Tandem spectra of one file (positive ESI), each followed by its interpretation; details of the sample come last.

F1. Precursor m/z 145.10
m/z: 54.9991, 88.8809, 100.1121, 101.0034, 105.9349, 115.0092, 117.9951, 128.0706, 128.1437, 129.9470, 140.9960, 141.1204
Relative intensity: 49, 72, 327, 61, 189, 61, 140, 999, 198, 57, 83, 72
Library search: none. No confident formula. Elutes at 0.4 min.

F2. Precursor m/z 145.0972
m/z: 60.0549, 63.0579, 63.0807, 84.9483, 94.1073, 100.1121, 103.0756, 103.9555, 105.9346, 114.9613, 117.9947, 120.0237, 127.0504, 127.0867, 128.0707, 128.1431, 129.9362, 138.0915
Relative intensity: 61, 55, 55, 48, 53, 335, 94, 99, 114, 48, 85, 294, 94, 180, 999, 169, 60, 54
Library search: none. No confident formula. Elutes at 1.6 min.

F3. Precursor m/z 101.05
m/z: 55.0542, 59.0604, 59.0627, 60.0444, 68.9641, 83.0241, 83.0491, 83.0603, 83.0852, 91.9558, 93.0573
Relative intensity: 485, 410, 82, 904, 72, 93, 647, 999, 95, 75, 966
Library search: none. No confident formula. Elutes at 1.9 min.

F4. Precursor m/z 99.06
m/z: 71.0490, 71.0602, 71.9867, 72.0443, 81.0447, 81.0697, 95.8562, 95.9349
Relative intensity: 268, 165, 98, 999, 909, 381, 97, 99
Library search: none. No confident formula. Elutes at 2.0 min.

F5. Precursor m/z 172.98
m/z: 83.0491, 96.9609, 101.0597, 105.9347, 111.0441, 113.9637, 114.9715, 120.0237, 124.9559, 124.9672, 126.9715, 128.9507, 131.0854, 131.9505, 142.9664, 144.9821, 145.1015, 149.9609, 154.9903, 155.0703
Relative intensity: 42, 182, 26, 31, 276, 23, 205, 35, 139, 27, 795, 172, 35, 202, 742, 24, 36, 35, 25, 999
Likely inorganic or metal-containing ion. Confidence 0.80. Elutes at 2.2 min.

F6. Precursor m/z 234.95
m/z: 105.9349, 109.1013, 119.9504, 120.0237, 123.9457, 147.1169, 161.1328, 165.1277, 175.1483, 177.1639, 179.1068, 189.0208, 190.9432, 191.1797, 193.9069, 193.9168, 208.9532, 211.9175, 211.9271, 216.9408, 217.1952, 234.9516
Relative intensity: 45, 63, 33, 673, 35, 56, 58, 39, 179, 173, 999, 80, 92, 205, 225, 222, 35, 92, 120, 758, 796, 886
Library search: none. No confident formula. Elutes at 4.3 min.

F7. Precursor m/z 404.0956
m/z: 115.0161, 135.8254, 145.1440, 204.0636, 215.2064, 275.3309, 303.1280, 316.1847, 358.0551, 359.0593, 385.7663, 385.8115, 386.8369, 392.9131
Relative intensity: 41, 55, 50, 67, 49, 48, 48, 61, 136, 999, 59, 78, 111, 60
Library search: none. No confident formula. Elutes at 4.7 min.

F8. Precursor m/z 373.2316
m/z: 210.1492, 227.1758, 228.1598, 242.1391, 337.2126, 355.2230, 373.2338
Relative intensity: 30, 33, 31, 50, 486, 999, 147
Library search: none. No confident formula. Elutes at 5.4 min.

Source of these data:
Source given for the study: environmental samples
MS platform: LTQ Orbitrap Velos Pro
Study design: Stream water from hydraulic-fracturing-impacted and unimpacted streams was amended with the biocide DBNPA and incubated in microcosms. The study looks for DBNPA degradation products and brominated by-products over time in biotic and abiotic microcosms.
Setting: East Elk stream
Material: stream water
Treatment: DBNPA biocide
Microcosm type: abiotic
Time: day 14
Health: hydraulic fracturing unimpacted
Title: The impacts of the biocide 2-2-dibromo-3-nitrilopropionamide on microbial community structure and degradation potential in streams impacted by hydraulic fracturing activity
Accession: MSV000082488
